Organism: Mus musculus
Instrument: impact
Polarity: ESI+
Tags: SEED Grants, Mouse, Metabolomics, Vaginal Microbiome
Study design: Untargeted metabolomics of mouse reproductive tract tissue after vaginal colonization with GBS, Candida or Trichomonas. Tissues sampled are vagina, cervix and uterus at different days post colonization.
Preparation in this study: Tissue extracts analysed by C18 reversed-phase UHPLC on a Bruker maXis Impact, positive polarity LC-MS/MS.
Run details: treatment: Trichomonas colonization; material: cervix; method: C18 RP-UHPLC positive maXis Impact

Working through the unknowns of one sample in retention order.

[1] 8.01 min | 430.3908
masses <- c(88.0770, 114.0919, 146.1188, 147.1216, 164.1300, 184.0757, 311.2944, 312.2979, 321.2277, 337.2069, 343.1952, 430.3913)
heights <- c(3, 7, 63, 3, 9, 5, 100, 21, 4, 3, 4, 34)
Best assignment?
Likely formula C25H51NO4 ([M+H]+, ion C25H52NO4+). Class: Fatty Acyls. Estimated probability 0.90.
Peak assignments: 114.0919 = C6H12NO+ | 146.1188 = C7H16NO2+ | 164.1300 = C7H18NO3+ | 311.2944 = C20H39O2+ | 430.3913 = C25H52NO4+ precursor
Structure candidates for C25H51NO4 [M+H]+, most likely first: CCCCCCCCCCCCCCCCCC(=O)OCCN(CCO)CCCO (in silico) 7% | CCCCCCCCCCCCCCCCCC(=O)OCCN(CCO)CC(C)O (in silico) 4% | CCCCCCCCCCCCCCCCCC(=O)OCCN(C)CCOCCO (in silico) 3% | none of these 86%

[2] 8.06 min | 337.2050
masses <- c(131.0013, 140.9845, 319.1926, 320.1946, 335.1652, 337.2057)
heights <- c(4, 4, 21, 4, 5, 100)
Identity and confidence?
Best ion formula, uncertain: C19H30ClN2O+. A better scan would help confirm this.

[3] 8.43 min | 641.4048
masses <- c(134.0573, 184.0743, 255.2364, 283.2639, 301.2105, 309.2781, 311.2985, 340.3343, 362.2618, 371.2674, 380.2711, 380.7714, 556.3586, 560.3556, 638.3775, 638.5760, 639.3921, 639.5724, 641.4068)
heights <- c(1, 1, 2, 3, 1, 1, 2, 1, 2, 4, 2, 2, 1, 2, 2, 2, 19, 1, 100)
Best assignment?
Best ion formula, uncertain: C36H58NaO8+. A better scan would help confirm this.

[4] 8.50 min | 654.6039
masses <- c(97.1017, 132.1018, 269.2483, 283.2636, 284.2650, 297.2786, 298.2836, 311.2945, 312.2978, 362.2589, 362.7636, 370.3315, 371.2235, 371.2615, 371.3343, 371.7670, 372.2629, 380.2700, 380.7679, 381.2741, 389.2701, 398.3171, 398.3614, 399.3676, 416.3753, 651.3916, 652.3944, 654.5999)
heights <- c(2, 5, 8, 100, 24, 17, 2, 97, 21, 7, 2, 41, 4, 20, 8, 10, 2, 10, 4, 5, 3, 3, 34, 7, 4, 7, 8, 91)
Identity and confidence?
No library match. Formula candidates: C40H80NO5+ (44% of fragment height). If C40H80NO5+: fragment formulas: 370.3315 C22H44NO3+, 311.2945 C20H39O2+, 297.2786 C19H37O2+, 283.2636 C18H35O2+, 269.2483 C17H33O2+.

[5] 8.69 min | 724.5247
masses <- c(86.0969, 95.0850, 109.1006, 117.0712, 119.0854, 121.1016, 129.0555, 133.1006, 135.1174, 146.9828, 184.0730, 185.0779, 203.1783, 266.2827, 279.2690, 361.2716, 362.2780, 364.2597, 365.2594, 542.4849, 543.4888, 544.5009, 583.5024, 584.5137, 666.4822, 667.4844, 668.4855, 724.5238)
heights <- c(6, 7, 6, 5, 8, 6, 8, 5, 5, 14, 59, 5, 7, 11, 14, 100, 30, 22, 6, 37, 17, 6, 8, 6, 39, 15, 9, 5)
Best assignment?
Ion formula C41H75NO7P+; adduct and structure open.

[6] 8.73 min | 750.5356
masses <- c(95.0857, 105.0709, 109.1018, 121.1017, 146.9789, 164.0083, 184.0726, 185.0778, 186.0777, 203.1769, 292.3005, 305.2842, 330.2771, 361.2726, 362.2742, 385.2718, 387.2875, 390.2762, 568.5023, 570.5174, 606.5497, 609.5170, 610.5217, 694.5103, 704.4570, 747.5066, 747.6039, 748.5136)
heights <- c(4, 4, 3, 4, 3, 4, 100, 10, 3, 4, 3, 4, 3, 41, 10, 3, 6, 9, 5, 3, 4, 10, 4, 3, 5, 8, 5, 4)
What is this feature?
Best ion formula, uncertain: C41H78NNaO7P+. Another ion of the same compound would help confirm this. Estimated probability 0.69.
Peak assignments: 105.0709 = C8H9+ | 164.0083 = C2H8NNaO4P+ | 361.2726 = C21H38NaO3+ | 387.2875 = C23H40NaO3+

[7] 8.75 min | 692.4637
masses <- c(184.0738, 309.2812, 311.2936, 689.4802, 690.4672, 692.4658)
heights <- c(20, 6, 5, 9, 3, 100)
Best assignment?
Best ion formula, uncertain: C39H67NO7P+. Class: Glycerophospholipids. A better scan would help confirm this. Estimated probability 0.87.
Peak assignments: 184.0738 = C5H15NO4P+ | 309.2812 = C20H37O2+ | 692.4658 = C39H67NO7P+ precursor

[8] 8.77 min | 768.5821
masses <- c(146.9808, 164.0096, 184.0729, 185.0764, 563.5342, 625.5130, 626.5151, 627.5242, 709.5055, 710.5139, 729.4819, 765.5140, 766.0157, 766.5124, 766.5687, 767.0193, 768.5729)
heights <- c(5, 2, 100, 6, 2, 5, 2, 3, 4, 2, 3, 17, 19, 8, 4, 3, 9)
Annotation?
Best ion formula, uncertain: C44H81NO7P+. What was isolated is the M+2 isotope of that ion. Estimated probability 0.80.

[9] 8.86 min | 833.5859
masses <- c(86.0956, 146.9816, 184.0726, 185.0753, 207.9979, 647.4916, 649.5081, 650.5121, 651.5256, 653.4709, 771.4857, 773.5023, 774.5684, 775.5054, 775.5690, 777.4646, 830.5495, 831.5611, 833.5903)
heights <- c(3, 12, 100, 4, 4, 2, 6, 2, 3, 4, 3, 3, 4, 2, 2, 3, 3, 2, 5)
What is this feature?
Best ion formula, uncertain: C48H83NO8P+. What was isolated is the M+1 isotope of that ion. Estimated probability 0.83.

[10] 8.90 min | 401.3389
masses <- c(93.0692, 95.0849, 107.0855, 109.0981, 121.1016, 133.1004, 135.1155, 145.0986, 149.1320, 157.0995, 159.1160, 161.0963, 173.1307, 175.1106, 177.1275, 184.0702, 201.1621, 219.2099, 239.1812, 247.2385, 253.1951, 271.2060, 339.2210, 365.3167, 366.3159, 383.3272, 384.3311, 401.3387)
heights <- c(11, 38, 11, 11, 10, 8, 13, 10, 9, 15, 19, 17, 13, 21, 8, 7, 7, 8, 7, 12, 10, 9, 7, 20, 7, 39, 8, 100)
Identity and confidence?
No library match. No formula scored well.

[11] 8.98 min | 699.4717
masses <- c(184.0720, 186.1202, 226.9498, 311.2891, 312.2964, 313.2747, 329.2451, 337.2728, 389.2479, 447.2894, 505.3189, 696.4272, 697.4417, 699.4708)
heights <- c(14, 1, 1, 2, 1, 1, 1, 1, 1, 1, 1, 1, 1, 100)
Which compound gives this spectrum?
Best ion formula, uncertain: C37H68N2O8P+. A better scan would help confirm this.

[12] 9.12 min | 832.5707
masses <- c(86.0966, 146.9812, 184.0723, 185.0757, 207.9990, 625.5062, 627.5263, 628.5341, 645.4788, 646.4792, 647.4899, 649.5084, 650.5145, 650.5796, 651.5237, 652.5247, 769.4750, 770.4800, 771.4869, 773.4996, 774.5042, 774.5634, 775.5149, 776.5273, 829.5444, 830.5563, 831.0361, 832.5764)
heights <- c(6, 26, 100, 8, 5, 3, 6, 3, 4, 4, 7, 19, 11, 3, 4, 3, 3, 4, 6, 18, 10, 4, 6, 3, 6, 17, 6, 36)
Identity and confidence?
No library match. No formula scored well. Precursor loses C3H9N to 773.4996.

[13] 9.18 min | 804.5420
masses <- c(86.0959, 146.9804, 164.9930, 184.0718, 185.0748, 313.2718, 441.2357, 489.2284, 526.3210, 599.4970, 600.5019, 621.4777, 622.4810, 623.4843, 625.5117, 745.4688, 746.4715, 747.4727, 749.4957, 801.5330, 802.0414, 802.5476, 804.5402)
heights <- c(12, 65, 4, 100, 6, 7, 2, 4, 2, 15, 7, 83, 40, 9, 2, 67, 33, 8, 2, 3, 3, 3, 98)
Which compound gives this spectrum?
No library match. No formula scored well. Precursor loses C3H9N to 745.4688.

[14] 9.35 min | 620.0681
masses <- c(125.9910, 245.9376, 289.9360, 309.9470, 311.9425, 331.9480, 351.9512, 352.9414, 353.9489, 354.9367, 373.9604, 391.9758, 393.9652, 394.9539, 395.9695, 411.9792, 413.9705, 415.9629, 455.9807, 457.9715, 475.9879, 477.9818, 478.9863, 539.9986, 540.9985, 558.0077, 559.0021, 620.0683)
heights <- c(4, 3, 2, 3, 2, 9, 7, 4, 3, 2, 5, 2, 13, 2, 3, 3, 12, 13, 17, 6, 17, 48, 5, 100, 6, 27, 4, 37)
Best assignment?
Likely inorganic or metal-containing ion. Estimated probability 0.80.

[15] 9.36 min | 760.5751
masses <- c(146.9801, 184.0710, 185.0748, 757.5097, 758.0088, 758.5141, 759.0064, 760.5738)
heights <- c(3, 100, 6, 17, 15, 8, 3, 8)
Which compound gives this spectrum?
Best ion formula, uncertain: C42H81NO8P+. What was isolated is the M+2 isotope of that ion.

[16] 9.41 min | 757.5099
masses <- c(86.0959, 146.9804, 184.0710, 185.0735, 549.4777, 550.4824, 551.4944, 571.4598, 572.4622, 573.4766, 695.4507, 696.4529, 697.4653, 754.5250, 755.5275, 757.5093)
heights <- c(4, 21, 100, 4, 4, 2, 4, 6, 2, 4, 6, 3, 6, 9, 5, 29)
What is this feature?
Tentatively the lipid PS O-34:5 (C40H70NO9P, [M+NH4]+). A better scan would help confirm this. Estimated probability 0.60.
Peak assignments: 146.9804 = C3HNO6+• | 757.5093 = C40H74N2O9P+ precursor

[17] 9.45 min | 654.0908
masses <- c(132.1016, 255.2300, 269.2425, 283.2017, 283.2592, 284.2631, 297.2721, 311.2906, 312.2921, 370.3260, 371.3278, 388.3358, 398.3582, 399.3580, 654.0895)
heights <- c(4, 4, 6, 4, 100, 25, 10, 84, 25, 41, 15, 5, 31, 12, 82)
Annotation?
Likely inorganic or metal-containing ion. A better scan would help confirm this. Estimated probability 0.67.

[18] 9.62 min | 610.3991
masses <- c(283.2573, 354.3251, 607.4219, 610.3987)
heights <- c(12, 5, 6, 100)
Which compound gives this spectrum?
Best ion formula, uncertain: C35H58NNaO4P+. Estimated probability 0.85.

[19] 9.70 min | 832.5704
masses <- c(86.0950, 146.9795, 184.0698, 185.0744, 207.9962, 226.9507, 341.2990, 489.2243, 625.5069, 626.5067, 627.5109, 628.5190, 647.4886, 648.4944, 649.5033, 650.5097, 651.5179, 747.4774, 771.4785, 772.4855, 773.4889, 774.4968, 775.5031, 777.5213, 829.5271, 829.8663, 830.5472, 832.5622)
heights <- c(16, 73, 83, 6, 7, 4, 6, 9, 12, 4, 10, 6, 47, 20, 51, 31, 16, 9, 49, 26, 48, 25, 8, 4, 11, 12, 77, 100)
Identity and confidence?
Best ion formula, uncertain: C46H82NNaO8P+. What was isolated is the M+2 isotope of that ion.
